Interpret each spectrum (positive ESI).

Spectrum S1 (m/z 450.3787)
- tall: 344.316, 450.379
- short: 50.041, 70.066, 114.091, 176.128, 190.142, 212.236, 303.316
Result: Tentatively CCCCCCCCCCCCN(CCOCCOCCO)CCOCCOCCO or a related isomer (C24H51NO6, [M+H]+). Class: Organonitrogen compounds. It comes off at 4.3 min.
Candidates for C24H51NO6 [M+H]+, with the chance of each: CCCCCCCCCCCCN(CCOCCOCCO)CCOCCOCCO: 0.63 | not listed: 0.37
Peaks: 70.066 = C4H8N+ | 114.091 = C6H12NO+ | 176.128 = C8H18NO3+ | 344.316 = C20H42NO3+ loss of C4H10O3 | 450.379 = C24H52NO6+ (precursor)

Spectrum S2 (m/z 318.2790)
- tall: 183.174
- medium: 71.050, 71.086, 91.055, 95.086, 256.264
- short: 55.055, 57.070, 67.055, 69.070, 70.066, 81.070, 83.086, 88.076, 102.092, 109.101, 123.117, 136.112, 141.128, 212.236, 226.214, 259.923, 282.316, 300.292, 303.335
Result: Ion C21H36NO+, likely [M]+ of C21H36NO; structure open. Class: Benzene and substituted derivatives. It comes off at 4.4 min.
Candidates for C21H36NO [M]+, with the chance of each: CCCCCCCCC(=O)CCC[N+](C)(C)Cc1ccccc1 (in silico): 0.22 | not listed: 0.78
Peaks: 57.070 = C4H9+ | 67.055 = C5H7+ | 71.050 = C4H7O+ | 71.086 = C5H11+ | 81.070 = C6H9+ | 88.076 = C4H10NO+ | 91.055 = C7H7+ | 95.086 = C7H11+ | 102.092 = C5H12NO+ | 109.101 = C8H13+ | 136.112 = C9H14N+ loss of C12H22O | 183.174 = C12H23O+ loss of C9H13N

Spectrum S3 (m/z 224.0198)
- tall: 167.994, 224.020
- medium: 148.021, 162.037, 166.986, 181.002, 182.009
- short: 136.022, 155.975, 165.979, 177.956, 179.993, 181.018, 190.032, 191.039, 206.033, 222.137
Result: [M+H]+ of C10H9NOS2, probably 1-(1,3-benzothiazol-2-ylsulfanyl)propan-2-one, CC(=O)CSc1nc2ccccc2s1. Class: Benzothiazoles. It comes off at 4.4 min.
Candidates for C10H9NOS2 [M+H]+, with the chance of each: 1-(1,3-benzothiazol-2-ylsulfanyl)propan-2-one, CC(=O)CSc1nc2ccccc2s1: 0.76 | not listed: 0.24
Peaks: 136.022 = C7H6NS+ (*c1nc2ccccc2s1) | 148.021 = C8H6NS+ loss of C2H4OS | 162.037 = C9H8NS+ loss of CH2OS | 165.979 = C7H4NS2+ (*Sc1nc2ccccc2s1) | 166.986 = C7H5NS2+• | 167.994 = C7H6NS2+ (*Sc1nc2ccccc2s1) | 179.993 = C8H6NS2+ loss of C2H4O | 181.002 = C8H7NS2+• | 182.009 = C8H8NS2+ loss of C2H2O | 190.032 = C10H8NOS+ loss of H2S | 224.020 = C10H10NOS2+ (precursor)

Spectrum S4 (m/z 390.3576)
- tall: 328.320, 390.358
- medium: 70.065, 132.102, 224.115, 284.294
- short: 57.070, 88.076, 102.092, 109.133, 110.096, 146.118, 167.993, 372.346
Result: Ion C22H48NO4+, likely [M+H]+ of C22H47NO4; structure open. It comes off at 4.7 min.

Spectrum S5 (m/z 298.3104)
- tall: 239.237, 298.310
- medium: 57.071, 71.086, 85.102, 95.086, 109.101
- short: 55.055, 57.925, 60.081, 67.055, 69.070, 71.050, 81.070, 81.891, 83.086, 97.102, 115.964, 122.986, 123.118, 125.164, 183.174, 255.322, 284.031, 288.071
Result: Ion C19H40NO+, likely [M]+ of C19H40NO; structure open. It comes off at 4.7 min.
Candidates for C19H40NO [M]+, with the chance of each: CCCCCCCCCCCCC(=O)CCC[N+](C)(C)C (in silico): 0.15 | trimethyl(5-oxohexadecyl)azanium, CCCCCCCCCCCC(=O)CCCC[N+](C)(C)C: 0.05 | not listed: 0.80
Peaks: 57.071 = C4H9+ | 60.081 = C3H10N+ | 67.055 = C5H7+ | 69.070 = C5H9+ | 71.086 = C5H11+ | 81.070 = C6H9+ | 83.086 = C6H11+ | 85.102 = C6H13+ | 95.086 = C7H11+ | 97.102 = C7H13+ | 109.101 = C8H13+ loss of C11H27NO | 183.174 = C12H23O+ loss of C7H17N | 239.237 = C16H31O+ loss of C3H9N | 298.310 = C19H40NO+ (precursor)

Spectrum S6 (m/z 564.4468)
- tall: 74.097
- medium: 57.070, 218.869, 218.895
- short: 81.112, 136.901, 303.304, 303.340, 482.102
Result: By mass alone: 74.097 C4H12N+, 57.070 C4H9+. Candidate ion formulas, none certain: C30H62NO8+ 0.49. It comes off at 4.7 min.

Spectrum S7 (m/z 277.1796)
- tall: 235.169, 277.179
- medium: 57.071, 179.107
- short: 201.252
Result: Tentatively (2,6-ditert-butyl-4-formylphenyl) acetate, CC(=O)Oc1c(C(C)(C)C)cc(C=O)cc1C(C)(C)C or a related isomer (C17H24O3, [M+H]+). It comes off at 4.8 min.
Candidates for C17H24O3 [M+H]+, with the chance of each: (2,6-ditert-butyl-4-formylphenyl) acetate, CC(=O)Oc1c(C(C)(C)C)cc(C=O)cc1C(C)(C)C: 0.21 | (2,4-ditert-butyl-6-formylphenyl) acetate, CC(=O)Oc1c(C=O)cc(C(C)(C)C)cc1C(C)(C)C: 0.05 | (3,6-ditert-butyl-2-formylphenyl) acetate, CC(=O)Oc1c(C(C)(C)C)ccc(C(C)(C)C)c1C=O: 0.03 | CC(=O)OC=C1C=C(C(C)(C)C)C(=O)C(C(C)(C)C)=C1: 0.03 | not listed: 0.68
Peaks: 57.071 = C4H9+ | 179.107 = C11H15O2+ loss of C6H10O | 235.169 = C15H23O2+ loss of C2H2O | 277.179 = C17H25O3+ (precursor)

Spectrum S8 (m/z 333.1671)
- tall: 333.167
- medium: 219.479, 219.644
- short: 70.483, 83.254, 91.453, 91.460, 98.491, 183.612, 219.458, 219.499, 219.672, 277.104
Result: Best ion formula, uncertain: C17H26NaO5+. Another ion of the same compound would help confirm this. It comes off at 4.8 min.

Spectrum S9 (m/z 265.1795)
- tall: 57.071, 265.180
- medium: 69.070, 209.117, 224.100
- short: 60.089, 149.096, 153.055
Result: Ion C16H25O3+, likely [M+H]+ of C16H24O3; structure open. It comes off at 4.9 min.
Peaks: 57.071 = C4H9+ | 69.070 = C5H9+ loss of C11H16O3 | 149.096 = C10H13O+ loss of C6H12O2 | 153.055 = C8H9O3+ loss of C8H16 | 209.117 = C12H17O3+ loss of C4H8 | 265.180 = C16H25O3+ (precursor)

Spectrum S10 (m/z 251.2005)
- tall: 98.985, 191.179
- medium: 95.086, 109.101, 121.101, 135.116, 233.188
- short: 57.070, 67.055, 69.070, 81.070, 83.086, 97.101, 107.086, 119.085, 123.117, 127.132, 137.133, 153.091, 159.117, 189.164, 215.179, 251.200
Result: Tentatively Sclareolide, CC1(C)CCCC2(C)C1CCC1(C)OC(=O)CC12 (C16H26O2, [M+H]+). Class: Naphthofurans. It comes off at 4.9 min.
Candidates for C16H26O2 [M+H]+, with the chance of each: Sclareolide, CC1(C)CCCC2(C)C1CCC1(C)OC(=O)CC12: 0.65 | CC1CCC2C(C)(C)CCCC23OC(=O)CC13C: 0.07 | CC1CC2C(C)(C)CCCC2(C)C2CC(=O)OC12: 0.06 | CC1CCC2C(C)(C)CCCC23CC(=O)OC13C: 0.05 | CC1CCCC2(C)C1CCC(C)C21CCC(=O)O1: 0.03 | not listed: 0.14
Peaks: 67.055 = C5H7+ loss of C11H20O2 | 69.070 = C5H9+ loss of C11H18O2 | 81.070 = C6H9+ loss of C10H18O2 | 83.086 = C6H11+ loss of C10H16O2 | 95.086 = C7H11+ loss of C9H16O2 | 97.101 = C7H13+ loss of C9H14O2 | 107.086 = C8H11+ loss of C8H16O2 | 109.101 = C8H13+ loss of C8H14O2 | 119.085 = C9H11+ loss of C7H16O2 | 121.101 = C9H13+ loss of C7H14O2 | 123.117 = C9H15+ loss of C7H12O2 | 135.116 = C10H15+ loss of C6H12O2 | 137.133 = C10H17+ loss of C6H10O2 | 153.091 = C9H13O2+ loss of C7H14 | 189.164 = C14H21+ loss of C2H6O2 | 191.179 = C14H23+ loss of C2H4O2 | 215.179 = C16H23+ loss of 2 H2O | 251.200 = C16H27O2+ (precursor)

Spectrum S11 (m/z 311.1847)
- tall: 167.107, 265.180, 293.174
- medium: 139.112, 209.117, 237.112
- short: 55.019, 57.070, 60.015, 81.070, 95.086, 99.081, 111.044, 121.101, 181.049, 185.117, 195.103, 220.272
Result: Ion C17H27O5+, likely [M+H]+ of C17H26O5; structure open. This scan alone may not settle the call. It comes off at 4.9 min.
Peaks: 57.070 = C4H9+ | 99.081 = C6H11O+ | 111.044 = C6H7O2+ | 121.101 = C9H13+ loss of C8H14O5 | 139.112 = C9H15O+ loss of C8H12O4 | 167.107 = C10H15O2+ loss of C7H12O3 | 181.049 = C9H9O4+ loss of C8H18O | 209.117 = C12H17O3+ loss of C5H10O2 | 237.112 = C13H17O4+ loss of C4H10O | 265.180 = C16H25O3+ loss of CH2O2 | 293.174 = C17H25O4+ loss of H2O

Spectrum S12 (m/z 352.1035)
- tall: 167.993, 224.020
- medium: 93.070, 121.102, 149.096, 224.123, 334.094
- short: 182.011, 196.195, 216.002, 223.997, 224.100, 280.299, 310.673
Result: Precursor loses H2O to 334.094. By mass alone: 121.102 C9H13+, 93.070 C7H9+. It comes off at 5.0 min.

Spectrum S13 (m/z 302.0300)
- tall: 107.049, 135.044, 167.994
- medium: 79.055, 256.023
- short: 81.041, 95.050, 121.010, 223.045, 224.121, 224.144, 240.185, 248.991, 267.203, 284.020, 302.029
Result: Tentatively 2-(1,3-benzothiazol-2-ylsulfanyl)-2-phenylacetic acid, O=C(O)C(Sc1nc2ccccc2s1)c1ccccc1 (C15H11NO2S2, [M+H]+). Class: Benzothiazoles. It comes off at 5.2 min.
Candidates for C15H11NO2S2 [M+H]+, with the chance of each: 2-(1,3-benzothiazol-2-ylsulfanyl)-2-phenylacetic acid, O=C(O)C(Sc1nc2ccccc2s1)c1ccccc1: 0.65 | not listed: 0.35
Peaks: 79.055 = C6H7+ | 107.049 = C7H7O+ loss of C8H5NOS2 | 121.010 = C7H5S+ loss of C8H7NO2S | 135.044 = C8H7O2+ loss of C7H5NS2 | 167.994 = C7H6NS2+ loss of C8H6O2 | 284.020 = C15H10NOS2+ loss of H2O | 302.029 = C15H12NO2S2+ (precursor)

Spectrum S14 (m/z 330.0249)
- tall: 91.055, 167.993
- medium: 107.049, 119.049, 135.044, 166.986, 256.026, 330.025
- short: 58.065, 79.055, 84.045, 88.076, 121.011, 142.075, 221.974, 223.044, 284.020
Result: Precursor loses C2H2O3 to 256.026. By mass alone: 107.049 C7H7O+, 91.055 C7H7+, 79.055 C6H7+. Possible markers: 91.055 (benzyl or tropylium). It comes off at 5.2 min.

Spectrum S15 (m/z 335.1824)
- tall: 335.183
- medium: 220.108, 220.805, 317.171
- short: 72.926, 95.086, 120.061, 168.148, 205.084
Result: Best ion formula, uncertain: C17H28NaO5+. This scan alone may not settle the call. It comes off at 5.2 min.

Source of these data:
Organisms in the study include: Botrytis cinerea, Bacillus subtilis
Mass spectrometer: Q Exactive HF
Method: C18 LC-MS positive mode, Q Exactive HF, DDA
Title: Botrytis-Bacillus - Interaction
Repository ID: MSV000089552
